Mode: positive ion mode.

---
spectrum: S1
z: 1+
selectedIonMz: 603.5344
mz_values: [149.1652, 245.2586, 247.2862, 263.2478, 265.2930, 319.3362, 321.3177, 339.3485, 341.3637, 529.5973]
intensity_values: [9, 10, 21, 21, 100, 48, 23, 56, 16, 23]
Ion formula probably C39H71O4+. Observed at 1701 s.

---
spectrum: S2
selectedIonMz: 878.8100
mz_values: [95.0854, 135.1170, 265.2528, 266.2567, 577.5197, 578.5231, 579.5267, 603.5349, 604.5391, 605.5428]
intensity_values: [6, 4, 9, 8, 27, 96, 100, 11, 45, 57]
The ion is C55H106NO6+. The selected precursor is its M+2 isotope peak. Observed at 1690 s.

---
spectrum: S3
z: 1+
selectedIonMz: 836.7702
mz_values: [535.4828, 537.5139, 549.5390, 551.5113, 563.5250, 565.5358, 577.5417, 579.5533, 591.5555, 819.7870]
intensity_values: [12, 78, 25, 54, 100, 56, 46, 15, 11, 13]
Ion formula probably C52H102NO6+. This scan alone may not settle the call. Observed at 1687 s.

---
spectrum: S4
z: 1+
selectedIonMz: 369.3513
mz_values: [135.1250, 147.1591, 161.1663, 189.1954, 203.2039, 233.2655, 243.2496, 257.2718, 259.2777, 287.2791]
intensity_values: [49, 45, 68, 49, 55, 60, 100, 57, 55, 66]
The ion is C27H45+. This scan alone may not settle the call. Some main peaks are unassigned, so the spectrum may be mixed. Observed at 1693 s.

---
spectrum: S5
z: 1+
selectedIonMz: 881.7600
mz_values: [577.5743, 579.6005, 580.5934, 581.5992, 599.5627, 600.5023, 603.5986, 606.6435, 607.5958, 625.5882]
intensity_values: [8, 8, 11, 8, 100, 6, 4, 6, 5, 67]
Ion C55H102NaO6+, likely [M+Na]+ of C55H102O6; structure open. Likely class: Glycerolipids. This scan alone may not settle the call. (p = 0.91). Observed at 1693 s.
Assigned peaks: m/z 577.5743 C42H73+; m/z 599.5627 C37H75O5+; m/z 625.5882 C41H78NaO2+

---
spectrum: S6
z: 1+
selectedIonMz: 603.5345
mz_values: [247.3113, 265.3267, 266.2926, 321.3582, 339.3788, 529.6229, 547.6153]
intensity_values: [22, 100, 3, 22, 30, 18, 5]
Ion formula probably C39H71O4+. This scan alone may not settle the call. Observed at 1691 s.

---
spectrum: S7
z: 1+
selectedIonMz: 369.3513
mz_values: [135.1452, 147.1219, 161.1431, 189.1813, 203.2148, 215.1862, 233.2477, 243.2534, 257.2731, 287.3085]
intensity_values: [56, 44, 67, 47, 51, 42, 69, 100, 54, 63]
The ion is C27H45+. This scan alone may not settle the call. Some main peaks are unassigned, so the spectrum may be mixed. Observed at 1703 s.

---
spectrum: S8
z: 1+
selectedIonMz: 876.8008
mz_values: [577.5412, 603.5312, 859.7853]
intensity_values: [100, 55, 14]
Ion formula probably C55H106NO6+. This scan alone may not settle the call. (p = 0.79). Observed at 1694 s.

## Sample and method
Instrument: LTQ Velos ETD
Preparation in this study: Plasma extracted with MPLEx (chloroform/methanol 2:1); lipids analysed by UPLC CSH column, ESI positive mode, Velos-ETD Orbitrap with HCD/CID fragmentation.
Run type: pooled QC
Method: LC-MS/MS lipidomics, positive mode
Dataset: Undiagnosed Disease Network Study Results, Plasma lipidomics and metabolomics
